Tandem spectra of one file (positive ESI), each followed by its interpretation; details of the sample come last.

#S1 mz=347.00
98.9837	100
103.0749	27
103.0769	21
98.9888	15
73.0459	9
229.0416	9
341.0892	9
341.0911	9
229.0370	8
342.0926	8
Reads as inorganic or metal-containing ion. This scan alone may not settle the call. Retention time: 1.2 min.

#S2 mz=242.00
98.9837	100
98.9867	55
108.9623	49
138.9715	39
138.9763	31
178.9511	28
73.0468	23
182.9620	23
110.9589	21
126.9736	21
Reads as inorganic or metal-containing ion. Retention time: 1.2 min.

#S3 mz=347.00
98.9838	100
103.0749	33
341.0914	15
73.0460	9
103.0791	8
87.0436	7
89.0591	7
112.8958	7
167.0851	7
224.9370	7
Reads as inorganic or metal-containing ion. This scan alone may not settle the call. Retention time: 1.2 min.

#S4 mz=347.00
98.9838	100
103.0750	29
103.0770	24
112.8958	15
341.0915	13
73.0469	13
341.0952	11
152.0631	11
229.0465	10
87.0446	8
Reads as inorganic or metal-containing ion. This scan alone may not settle the call. Retention time: 1.2 min.

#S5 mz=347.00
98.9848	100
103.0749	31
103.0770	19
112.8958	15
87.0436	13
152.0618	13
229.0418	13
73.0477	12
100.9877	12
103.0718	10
Reads as inorganic or metal-containing ion. This scan alone may not settle the call. Retention time: 1.2 min.

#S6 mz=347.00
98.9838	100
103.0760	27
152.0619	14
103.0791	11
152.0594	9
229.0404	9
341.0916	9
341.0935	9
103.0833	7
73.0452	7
Reads as inorganic or metal-containing ion. This scan alone may not settle the call. Retention time: 1.1 min.

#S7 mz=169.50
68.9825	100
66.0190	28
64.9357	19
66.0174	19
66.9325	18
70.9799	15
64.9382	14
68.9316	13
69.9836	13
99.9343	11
Reads as inorganic or metal-containing ion. Retention time: 1.2 min.

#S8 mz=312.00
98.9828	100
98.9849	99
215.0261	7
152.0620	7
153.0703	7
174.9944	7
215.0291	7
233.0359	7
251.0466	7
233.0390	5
Reads as inorganic or metal-containing ion. This scan alone may not settle the call. Retention time: 1.1 min.

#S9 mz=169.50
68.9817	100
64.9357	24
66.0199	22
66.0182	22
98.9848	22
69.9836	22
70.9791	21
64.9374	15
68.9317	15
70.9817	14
Reads as inorganic or metal-containing ion. Retention time: 1.2 min.

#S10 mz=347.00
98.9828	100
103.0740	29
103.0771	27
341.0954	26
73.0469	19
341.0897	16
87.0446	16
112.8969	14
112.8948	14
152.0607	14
Reads as inorganic or metal-containing ion. This scan alone may not settle the call. Retention time: 1.2 min.

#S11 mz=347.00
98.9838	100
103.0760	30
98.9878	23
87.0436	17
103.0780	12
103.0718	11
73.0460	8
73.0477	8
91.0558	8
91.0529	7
Reads as inorganic or metal-containing ion. This scan alone may not settle the call. Retention time: 1.1 min.

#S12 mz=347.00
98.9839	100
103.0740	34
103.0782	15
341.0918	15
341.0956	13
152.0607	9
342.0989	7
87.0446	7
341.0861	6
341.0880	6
Reads as inorganic or metal-containing ion. This scan alone may not settle the call. Retention time: 1.1 min.

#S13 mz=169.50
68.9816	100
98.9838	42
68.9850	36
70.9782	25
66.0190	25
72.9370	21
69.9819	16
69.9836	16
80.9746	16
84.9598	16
Reads as inorganic or metal-containing ion. Retention time: 1.2 min.

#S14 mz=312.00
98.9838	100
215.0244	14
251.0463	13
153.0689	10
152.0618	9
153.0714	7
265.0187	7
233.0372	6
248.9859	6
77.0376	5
Reads as inorganic or metal-containing ion. This scan alone may not settle the call. Retention time: 1.1 min.

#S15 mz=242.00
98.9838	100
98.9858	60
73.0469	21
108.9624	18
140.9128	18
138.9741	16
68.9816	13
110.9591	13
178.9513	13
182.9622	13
Reads as inorganic or metal-containing ion. Retention time: 1.2 min.

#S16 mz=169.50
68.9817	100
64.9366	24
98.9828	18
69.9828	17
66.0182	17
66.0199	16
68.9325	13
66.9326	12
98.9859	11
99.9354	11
Reads as inorganic or metal-containing ion. Retention time: 1.2 min.

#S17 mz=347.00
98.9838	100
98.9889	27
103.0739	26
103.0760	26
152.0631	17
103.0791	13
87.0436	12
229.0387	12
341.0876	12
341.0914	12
Reads as inorganic or metal-containing ion. This scan alone may not settle the call. Retention time: 1.2 min.

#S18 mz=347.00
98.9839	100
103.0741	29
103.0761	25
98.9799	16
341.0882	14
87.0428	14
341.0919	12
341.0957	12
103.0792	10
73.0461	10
Reads as inorganic or metal-containing ion. This scan alone may not settle the call. Retention time: 1.1 min.

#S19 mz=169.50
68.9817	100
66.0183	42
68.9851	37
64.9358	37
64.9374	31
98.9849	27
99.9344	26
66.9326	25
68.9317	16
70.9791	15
Reads as inorganic or metal-containing ion. Retention time: 1.2 min.

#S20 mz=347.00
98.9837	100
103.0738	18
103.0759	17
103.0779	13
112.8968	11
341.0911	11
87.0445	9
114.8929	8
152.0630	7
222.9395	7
Reads as inorganic or metal-containing ion. This scan alone may not settle the call. Retention time: 1.2 min.

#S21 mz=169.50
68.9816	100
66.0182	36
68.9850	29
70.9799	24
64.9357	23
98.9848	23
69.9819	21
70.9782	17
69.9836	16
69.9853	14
Reads as inorganic or metal-containing ion. Retention time: 1.2 min.

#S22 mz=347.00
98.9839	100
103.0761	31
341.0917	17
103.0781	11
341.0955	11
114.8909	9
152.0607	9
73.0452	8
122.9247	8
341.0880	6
Reads as inorganic or metal-containing ion. This scan alone may not settle the call. Retention time: 1.2 min.

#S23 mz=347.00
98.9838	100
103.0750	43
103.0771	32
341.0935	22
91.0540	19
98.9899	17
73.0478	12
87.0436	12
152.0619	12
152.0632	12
Reads as inorganic or metal-containing ion. This scan alone may not settle the call. Retention time: 1.1 min.

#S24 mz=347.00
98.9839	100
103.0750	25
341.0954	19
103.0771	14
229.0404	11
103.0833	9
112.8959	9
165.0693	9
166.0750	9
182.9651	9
Reads as inorganic or metal-containing ion. This scan alone may not settle the call. Retention time: 1.2 min.

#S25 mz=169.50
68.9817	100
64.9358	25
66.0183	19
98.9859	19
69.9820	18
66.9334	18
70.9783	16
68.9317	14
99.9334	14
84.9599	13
Reads as inorganic or metal-containing ion. Retention time: 1.2 min.

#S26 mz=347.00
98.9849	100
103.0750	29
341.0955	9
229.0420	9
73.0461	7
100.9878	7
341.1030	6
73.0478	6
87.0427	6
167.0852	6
Reads as inorganic or metal-containing ion. This scan alone may not settle the call. Retention time: 1.1 min.

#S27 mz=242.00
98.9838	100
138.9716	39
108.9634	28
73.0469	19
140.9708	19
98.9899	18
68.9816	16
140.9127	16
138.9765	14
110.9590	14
Reads as inorganic or metal-containing ion. Retention time: 1.2 min.

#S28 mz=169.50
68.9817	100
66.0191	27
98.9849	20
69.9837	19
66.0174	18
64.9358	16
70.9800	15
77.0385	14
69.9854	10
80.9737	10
Reads as inorganic or metal-containing ion. Retention time: 1.2 min.

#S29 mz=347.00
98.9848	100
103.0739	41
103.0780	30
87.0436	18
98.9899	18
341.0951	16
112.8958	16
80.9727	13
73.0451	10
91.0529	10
Reads as inorganic or metal-containing ion. This scan alone may not settle the call. Retention time: 1.2 min.

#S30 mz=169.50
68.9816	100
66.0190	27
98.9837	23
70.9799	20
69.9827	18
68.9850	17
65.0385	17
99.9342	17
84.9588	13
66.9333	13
Reads as inorganic or metal-containing ion. Retention time: 1.2 min.

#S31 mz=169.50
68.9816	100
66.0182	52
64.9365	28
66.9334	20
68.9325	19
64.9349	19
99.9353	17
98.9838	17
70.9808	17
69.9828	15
Reads as inorganic or metal-containing ion. Retention time: 1.2 min.

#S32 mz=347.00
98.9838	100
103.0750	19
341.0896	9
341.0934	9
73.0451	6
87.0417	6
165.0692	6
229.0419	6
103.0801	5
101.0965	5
Reads as inorganic or metal-containing ion. This scan alone may not settle the call. Retention time: 1.2 min.

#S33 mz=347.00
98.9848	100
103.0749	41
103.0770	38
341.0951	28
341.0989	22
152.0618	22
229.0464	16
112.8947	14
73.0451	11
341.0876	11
Reads as inorganic or metal-containing ion. This scan alone may not settle the call. Retention time: 1.2 min.

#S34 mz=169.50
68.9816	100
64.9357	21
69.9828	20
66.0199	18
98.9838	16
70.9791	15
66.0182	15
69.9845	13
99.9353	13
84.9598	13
Reads as inorganic or metal-containing ion. Retention time: 1.2 min.

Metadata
Source given for the study: Water
Study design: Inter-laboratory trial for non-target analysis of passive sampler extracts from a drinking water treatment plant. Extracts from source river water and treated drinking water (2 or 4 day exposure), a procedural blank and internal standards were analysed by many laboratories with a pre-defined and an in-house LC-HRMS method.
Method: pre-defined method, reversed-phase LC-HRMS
Material: drinking water passive sampler extract
